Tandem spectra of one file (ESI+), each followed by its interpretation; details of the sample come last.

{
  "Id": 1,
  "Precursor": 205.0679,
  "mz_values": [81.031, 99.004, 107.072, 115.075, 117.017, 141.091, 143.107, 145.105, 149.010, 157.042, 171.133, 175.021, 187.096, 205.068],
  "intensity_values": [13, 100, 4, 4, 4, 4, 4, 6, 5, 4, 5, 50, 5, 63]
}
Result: Composition C6H14NaO6+; not identified further. Another ion of the same compound would help confirm this. tR 48 s.

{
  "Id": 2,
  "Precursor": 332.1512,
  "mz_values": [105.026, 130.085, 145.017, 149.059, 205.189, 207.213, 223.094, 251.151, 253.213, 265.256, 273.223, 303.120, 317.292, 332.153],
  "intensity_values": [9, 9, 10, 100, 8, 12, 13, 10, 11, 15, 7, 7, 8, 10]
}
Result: Tentative composition C18H22NO5+. This scan alone may not settle the call. Confidence 0.86. tR 105 s.
Peak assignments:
m/z 130.085 C6H12NO2+
m/z 149.059 C9H9O2+
m/z 223.094 C12H15O4+
m/z 303.120 C17H19O5+

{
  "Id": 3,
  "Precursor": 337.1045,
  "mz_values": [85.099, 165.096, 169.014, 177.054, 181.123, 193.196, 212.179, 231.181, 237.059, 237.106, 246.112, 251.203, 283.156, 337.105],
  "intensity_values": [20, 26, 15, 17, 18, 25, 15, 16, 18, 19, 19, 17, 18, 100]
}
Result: Tentative composition C18H18NaO5+. Another ion of the same compound would help confirm this. Much of the strong signal is not assigned to this ion. tR 83 s.

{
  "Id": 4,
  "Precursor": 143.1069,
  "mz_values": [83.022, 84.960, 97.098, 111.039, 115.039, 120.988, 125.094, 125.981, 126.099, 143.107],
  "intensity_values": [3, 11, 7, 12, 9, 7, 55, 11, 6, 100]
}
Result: Composition C8H15O2+; not identified further. This scan alone may not settle the call. tR 86 s.

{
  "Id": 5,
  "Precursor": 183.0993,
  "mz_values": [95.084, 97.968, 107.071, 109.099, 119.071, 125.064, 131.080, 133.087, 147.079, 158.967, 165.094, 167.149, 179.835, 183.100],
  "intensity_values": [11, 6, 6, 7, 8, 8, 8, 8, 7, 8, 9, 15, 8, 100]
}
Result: Tentative composition C6H11N6O+. This scan alone may not settle the call. tR 89 s.

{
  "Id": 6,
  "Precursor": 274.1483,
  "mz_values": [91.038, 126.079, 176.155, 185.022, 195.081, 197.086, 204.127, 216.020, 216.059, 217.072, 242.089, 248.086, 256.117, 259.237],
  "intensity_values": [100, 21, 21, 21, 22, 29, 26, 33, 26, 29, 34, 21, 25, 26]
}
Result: Fragments with one fitting formula: 91.038 C3H7O3+. No confident formula. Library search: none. tR 65 s.

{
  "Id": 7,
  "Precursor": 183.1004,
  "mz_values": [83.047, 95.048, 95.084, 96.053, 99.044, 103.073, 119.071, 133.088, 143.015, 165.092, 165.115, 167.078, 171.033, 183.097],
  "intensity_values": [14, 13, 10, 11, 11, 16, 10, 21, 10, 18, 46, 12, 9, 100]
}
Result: Fragments with one fitting formula: 119.071 C5H11O3+. No confident formula. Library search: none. tR 51 s.

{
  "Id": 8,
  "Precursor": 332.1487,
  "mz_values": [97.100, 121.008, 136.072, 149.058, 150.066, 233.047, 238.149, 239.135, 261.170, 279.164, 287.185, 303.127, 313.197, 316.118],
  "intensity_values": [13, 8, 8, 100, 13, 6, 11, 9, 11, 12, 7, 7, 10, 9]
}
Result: Tentative composition C18H22NO5+. Confidence 0.87. tR 68 s.
Peak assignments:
m/z 97.100 C7H13+
m/z 149.058 C9H9O2+
m/z 316.118 C17H18NO5+

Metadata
Instrument: maXis
Sample metadata: run type: blank
Title: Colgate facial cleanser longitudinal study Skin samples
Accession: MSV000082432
